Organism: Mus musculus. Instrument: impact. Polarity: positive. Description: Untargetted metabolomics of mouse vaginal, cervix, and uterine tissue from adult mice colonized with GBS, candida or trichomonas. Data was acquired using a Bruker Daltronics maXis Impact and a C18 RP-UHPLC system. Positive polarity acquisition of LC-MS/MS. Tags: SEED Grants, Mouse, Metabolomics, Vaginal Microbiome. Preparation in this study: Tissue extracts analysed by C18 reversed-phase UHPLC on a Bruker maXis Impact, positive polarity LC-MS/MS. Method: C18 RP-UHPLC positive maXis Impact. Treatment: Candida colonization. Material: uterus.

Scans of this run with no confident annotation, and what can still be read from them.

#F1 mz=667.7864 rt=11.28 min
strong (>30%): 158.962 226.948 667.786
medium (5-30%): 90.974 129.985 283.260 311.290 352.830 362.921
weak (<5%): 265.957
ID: Reads as inorganic or metal-containing ion.

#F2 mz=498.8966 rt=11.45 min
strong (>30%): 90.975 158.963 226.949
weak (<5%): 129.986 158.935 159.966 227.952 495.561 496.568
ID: Reads as inorganic or metal-containing ion.

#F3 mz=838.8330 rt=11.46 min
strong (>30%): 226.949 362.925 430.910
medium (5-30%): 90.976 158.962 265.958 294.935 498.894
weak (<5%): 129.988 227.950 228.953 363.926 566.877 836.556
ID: Probably not a sample metabolite as such: salt cluster ion, C9H8O17F12P2Na7+.

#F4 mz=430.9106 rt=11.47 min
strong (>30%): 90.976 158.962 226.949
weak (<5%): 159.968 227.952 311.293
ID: Reads as inorganic or metal-containing ion.

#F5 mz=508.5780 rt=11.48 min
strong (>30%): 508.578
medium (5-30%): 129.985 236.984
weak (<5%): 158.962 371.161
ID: Reads as inorganic or metal-containing ion. This scan alone may not settle the call.

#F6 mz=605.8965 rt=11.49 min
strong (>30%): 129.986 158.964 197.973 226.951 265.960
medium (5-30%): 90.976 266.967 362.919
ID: Reads as inorganic or metal-containing ion.

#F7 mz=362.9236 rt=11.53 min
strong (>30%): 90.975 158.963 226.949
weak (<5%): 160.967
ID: Reads as inorganic or metal-containing ion.

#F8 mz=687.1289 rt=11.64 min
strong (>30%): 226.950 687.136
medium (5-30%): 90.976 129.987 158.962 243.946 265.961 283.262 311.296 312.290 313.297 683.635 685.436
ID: Reads as inorganic or metal-containing ion.

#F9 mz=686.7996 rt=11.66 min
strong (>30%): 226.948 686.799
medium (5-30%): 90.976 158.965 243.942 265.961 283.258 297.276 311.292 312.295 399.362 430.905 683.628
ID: Reads as inorganic or metal-containing ion. This scan alone may not settle the call.

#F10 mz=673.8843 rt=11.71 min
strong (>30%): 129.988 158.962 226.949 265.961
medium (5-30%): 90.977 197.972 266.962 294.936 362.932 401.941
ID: Reads as inorganic or metal-containing ion.

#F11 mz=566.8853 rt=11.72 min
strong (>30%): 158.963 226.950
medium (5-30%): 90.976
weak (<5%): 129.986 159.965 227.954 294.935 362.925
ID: Reads as inorganic or metal-containing ion.

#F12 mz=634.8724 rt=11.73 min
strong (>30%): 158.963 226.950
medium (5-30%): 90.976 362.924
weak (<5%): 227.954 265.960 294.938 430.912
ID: Reads as inorganic or metal-containing ion.

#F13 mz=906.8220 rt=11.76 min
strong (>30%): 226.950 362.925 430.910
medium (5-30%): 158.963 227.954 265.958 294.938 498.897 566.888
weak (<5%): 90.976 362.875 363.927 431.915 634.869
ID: Probably not a sample metabolite as such: salt cluster ion, C13H13O26Na14+.

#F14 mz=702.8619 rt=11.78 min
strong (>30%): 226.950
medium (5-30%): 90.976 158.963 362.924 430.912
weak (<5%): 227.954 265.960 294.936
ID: Probably not a sample metabolite as such: salt cluster ion, C7H14O21P2Na9+. This scan alone may not settle the call.

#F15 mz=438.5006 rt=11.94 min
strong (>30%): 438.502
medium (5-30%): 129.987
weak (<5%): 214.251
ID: Tentative composition C30H64N+. This scan alone may not settle the call.

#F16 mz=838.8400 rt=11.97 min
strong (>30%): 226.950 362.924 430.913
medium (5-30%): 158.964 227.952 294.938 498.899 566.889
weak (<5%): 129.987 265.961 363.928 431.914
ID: Probably not a sample metabolite as such: salt cluster ion, C12H8O20F6Na11+.

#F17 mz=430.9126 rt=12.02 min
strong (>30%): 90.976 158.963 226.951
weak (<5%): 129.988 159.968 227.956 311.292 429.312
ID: Reads as inorganic or metal-containing ion.

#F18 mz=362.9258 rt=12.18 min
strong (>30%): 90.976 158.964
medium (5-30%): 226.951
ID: Reads as inorganic or metal-containing ion.

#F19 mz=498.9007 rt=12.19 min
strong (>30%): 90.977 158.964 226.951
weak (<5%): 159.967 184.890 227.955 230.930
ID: Probably not a sample metabolite as such: salt cluster ion, C7H3O10F6Na6+.

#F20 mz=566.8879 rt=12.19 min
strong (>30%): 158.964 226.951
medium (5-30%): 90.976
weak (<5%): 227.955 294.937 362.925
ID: Reads as inorganic or metal-containing ion.

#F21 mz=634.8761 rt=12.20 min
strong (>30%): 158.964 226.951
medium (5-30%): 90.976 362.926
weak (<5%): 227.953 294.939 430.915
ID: Reads as inorganic or metal-containing ion.

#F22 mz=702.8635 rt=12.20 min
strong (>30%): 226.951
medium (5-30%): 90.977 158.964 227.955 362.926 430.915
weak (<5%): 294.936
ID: Probably not a sample metabolite as such: salt cluster ion, C7H14O21P2Na9+. This scan alone may not settle the call.

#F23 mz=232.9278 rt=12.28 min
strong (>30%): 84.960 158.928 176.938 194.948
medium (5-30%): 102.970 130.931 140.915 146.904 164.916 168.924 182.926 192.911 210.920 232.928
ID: Reads as inorganic or metal-containing ion.

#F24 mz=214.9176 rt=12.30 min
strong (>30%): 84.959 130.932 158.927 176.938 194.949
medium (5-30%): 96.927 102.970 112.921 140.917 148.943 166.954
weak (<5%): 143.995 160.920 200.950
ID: Reads as inorganic or metal-containing ion.

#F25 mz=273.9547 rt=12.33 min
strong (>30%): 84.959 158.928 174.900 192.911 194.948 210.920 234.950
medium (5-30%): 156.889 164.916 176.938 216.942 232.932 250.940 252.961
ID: Reads as inorganic or metal-containing ion.

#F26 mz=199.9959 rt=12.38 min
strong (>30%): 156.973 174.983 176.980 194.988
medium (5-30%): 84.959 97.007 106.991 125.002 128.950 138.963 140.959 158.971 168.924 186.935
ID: Reads as inorganic or metal-containing ion.

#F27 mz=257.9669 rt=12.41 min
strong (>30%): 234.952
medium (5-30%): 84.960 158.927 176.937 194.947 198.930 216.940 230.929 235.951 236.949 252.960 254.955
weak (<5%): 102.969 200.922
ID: Reads as inorganic or metal-containing ion.

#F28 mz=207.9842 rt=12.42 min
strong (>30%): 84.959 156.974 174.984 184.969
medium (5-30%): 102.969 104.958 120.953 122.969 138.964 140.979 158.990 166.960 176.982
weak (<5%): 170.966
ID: Reads as inorganic or metal-containing ion.

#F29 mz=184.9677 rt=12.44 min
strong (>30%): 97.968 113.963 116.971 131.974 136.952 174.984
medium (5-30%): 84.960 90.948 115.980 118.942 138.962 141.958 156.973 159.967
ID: Reads as inorganic or metal-containing ion.
